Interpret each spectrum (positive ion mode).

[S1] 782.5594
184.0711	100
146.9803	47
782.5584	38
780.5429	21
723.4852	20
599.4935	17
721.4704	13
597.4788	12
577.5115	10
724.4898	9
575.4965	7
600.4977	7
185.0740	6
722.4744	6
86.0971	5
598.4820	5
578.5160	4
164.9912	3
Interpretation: Ion formula probably C42H80NNaO8P+. What was isolated is the M+2 isotope of that ion. (p = 0.52). It comes off at 9.4 min.

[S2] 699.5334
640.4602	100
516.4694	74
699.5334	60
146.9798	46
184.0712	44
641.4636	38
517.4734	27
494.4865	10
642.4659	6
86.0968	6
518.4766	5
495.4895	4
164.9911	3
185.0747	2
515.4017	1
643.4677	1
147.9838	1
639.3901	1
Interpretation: Losses from the precursor: C3H9N to 640.4602. By mass alone: 86.0968 C5H12N+. Formula: undetermined. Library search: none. It comes off at 9.5 min.

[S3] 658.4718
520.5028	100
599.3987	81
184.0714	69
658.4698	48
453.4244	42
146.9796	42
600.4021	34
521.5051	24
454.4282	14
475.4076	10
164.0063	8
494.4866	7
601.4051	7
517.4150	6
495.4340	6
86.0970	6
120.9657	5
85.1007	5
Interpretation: Losses from the precursor: C3H9N to 599.3987. By mass alone: 86.0970 C5H12N+. Formula: undetermined. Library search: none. It comes off at 9.5 min.

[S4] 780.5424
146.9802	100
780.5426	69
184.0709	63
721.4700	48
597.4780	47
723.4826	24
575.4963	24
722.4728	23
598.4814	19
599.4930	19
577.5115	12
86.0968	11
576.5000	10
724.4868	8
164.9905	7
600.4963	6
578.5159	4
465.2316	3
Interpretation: Losses from the precursor: C3H9N to 721.4700. By mass alone: 86.0968 C5H12N+. Formula: undetermined. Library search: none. It comes off at 9.5 min.

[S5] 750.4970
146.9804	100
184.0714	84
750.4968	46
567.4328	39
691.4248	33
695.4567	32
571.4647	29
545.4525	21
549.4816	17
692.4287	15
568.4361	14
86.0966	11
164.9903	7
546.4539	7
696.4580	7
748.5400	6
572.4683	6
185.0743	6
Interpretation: Losses from the precursor: C3H9N to 691.4248. By mass alone: 86.0966 C5H12N+. Formula: undetermined. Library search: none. It comes off at 9.4 min.

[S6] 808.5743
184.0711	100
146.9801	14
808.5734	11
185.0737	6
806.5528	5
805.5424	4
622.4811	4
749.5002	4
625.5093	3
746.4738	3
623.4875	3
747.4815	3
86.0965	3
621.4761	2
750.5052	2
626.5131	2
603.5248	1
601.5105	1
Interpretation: Ion formula probably C46H81NO8P+. What was isolated is the M+2 isotope of that ion. It comes off at 9.5 min.

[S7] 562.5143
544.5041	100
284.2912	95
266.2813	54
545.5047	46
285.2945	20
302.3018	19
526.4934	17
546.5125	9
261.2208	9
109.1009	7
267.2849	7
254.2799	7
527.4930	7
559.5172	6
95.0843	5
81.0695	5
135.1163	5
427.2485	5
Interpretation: Losses from the precursor: H2O to 544.5041, 2 H2O to 526.4934. By mass alone: 109.1009 C8H13+, 81.0695 C6H9+. Formula: undetermined. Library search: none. It comes off at 9.4 min.

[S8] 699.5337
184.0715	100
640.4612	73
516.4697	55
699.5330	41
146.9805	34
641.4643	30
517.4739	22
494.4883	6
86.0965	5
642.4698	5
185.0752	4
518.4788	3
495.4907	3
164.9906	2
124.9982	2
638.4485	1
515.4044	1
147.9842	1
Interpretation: Losses from the precursor: C3H9N to 640.4612. By mass alone: 86.0965 C5H12N+. Formula: undetermined. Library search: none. It comes off at 9.4 min.

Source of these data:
Study organism: Mus musculus
MS platform: impact
Preparation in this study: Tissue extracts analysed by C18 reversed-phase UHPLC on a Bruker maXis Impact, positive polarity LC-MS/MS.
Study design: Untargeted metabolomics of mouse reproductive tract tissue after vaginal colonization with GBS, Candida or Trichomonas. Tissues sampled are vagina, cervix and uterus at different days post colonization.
Method: C18 RP-UHPLC positive maXis Impact
Keywords: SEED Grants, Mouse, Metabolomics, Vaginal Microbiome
